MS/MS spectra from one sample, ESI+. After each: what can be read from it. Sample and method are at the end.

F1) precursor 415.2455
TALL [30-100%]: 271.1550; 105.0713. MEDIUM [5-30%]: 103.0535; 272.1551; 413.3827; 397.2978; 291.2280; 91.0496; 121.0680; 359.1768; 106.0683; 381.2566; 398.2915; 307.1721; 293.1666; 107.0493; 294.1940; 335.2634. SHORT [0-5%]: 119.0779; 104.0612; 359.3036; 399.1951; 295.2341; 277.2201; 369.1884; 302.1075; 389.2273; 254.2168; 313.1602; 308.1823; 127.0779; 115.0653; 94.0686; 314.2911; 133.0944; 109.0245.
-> Formula candidates: C21H39N2O2S2+ 0.11. RT = 26.7 min

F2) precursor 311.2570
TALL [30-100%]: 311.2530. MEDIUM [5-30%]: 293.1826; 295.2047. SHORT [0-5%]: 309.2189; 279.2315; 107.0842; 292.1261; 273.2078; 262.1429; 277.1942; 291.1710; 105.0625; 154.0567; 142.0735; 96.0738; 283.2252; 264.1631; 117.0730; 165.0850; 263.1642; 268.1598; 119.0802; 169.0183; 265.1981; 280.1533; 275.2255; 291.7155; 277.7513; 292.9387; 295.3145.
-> Neutral losses: C2H4 to 283.2252, CH4O to 279.2315. RT = 26.8 min

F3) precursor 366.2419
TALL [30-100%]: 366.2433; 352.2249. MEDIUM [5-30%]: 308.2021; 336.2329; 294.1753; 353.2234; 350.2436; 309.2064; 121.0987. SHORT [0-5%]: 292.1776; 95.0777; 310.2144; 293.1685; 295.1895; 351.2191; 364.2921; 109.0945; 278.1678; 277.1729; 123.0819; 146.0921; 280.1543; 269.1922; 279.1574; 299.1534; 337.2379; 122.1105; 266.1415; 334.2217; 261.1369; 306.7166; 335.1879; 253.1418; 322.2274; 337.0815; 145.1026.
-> Formula candidates: C24H32NO2+ 0.70. Top candidate: [M+H]+ of C24H31NO2. RT = 26.9 min

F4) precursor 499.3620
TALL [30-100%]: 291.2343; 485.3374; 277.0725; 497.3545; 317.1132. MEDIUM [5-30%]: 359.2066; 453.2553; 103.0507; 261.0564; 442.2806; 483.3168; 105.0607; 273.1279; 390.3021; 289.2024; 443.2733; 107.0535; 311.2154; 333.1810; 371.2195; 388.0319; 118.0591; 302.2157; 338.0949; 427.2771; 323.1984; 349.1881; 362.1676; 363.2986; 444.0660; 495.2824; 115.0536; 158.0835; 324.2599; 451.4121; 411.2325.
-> Tentative composition C28H51O7+. Another ion of the same compound would help confirm this. Much of the strong signal is not assigned to this ion. RT = 27.0 min

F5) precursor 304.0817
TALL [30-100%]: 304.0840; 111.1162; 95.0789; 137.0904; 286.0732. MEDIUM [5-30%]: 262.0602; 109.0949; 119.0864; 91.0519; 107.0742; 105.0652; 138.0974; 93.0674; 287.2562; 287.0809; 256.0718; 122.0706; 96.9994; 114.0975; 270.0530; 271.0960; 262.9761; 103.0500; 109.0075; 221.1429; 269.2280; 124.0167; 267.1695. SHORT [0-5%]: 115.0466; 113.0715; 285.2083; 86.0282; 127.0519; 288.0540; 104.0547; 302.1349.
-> Small ions: 113.0715 C5H9N2O+, 111.1162 C8H15+. RT = 27.3 min

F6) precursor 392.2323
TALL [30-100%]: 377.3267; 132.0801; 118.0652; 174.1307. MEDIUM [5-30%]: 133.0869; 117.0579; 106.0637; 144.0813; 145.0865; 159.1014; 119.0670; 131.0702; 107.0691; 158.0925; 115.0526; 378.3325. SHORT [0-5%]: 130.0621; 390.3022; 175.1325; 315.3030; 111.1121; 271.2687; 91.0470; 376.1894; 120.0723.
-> Tentative composition C24H30N3O2+. Confidence 0.67. RT = 28.1 min

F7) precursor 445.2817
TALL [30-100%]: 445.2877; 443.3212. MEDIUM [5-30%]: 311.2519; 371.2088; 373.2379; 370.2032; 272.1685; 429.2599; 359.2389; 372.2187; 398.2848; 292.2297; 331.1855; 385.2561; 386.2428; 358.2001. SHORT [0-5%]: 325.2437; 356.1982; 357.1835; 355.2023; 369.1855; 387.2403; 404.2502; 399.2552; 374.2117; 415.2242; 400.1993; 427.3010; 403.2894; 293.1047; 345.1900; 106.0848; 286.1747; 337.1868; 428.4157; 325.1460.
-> Neutral losses: C2H4O2 to 385.2561. Small ions: 106.0848 C4H12NO2+. RT = 28.1 min

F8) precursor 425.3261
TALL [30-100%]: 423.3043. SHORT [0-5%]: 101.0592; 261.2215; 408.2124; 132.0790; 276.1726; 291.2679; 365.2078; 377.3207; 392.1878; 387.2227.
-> Formula candidates: C25H45O5+ 0.45. RT = 28.2 min

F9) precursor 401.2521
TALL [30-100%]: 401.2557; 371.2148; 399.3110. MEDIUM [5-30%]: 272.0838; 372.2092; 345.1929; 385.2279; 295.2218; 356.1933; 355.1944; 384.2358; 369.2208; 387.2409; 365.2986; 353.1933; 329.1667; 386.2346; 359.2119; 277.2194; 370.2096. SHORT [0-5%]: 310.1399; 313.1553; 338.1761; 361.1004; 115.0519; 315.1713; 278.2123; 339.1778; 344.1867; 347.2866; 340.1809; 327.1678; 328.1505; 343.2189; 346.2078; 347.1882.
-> Neutral losses: CH4O to 369.2208, C2H7N to 356.1933. RT = 28.4 min

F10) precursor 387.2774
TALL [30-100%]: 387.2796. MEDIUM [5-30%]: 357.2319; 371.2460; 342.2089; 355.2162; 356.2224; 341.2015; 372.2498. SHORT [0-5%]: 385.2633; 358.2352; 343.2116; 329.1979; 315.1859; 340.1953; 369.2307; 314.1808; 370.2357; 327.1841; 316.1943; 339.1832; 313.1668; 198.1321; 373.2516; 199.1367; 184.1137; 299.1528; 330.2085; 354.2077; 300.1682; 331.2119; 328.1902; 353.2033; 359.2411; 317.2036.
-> Formula candidates: C27H35N2+ 0.13. RT = 28.6 min

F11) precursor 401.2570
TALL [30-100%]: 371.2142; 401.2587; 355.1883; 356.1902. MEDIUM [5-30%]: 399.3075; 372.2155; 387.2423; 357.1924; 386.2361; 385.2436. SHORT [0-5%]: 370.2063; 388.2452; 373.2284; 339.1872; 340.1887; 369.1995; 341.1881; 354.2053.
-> Formula candidates: C27H33N2O+ 0.10. RT = 28.6 min

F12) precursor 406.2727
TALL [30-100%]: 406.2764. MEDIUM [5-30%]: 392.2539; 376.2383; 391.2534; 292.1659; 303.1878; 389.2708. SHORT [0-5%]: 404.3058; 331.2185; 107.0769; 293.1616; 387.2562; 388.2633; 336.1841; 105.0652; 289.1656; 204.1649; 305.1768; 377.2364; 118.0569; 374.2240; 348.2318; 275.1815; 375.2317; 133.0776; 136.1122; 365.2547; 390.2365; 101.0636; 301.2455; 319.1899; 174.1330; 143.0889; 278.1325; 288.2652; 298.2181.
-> Neutral losses: H2O to 388.2633. Small ions: 136.1122 C9H14N+. RT = 29.2 min

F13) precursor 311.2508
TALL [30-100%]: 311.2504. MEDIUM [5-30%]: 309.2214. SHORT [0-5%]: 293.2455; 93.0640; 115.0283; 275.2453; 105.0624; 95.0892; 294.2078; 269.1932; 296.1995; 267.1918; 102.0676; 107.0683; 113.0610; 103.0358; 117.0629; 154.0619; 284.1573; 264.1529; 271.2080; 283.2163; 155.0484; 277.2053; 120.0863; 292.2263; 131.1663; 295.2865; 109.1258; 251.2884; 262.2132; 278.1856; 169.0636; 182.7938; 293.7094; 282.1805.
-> Neutral losses: C2H4 to 283.2163. Small ions: 107.0683 C4H11O3+. RT = 29.3 min

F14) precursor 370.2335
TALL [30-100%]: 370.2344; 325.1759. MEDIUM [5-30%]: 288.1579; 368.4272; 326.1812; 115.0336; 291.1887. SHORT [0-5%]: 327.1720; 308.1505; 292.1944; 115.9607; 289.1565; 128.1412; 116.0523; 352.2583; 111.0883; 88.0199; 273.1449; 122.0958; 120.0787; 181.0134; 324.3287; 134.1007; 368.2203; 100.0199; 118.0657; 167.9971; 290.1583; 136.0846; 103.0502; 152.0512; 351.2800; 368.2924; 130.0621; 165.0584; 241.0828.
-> Neutral losses: C2H7N to 325.1759. Small ions: 128.1412 C8H18N+. RT = 29.4 min

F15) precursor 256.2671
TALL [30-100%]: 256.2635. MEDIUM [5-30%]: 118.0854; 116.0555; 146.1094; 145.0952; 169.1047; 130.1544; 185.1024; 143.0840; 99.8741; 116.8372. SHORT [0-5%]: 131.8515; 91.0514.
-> No confident match or formula. RT = 29.4 min

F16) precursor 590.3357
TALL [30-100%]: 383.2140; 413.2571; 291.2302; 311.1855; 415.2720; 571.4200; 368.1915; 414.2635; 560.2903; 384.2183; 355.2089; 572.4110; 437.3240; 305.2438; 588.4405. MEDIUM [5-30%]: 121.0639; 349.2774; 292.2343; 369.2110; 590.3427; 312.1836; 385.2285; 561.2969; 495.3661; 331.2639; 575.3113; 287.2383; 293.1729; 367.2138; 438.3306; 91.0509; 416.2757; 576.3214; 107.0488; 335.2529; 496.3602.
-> Formula candidates: C32H48NO9+ 0.10. RT = 29.5 min

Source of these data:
Sample origin: Bacteria (unidentified marine isolate)
Instrument: micrOTOF-Q II
Preparation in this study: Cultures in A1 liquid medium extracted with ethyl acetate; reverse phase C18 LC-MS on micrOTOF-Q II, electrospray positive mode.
Extract: ethyl acetate
Material: bacterial culture extract
Insecticidal activity class: C
Method: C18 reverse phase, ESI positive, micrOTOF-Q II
Medium: A1 liquid medium
Study: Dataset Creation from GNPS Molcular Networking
Tags: Marine, Bacteria
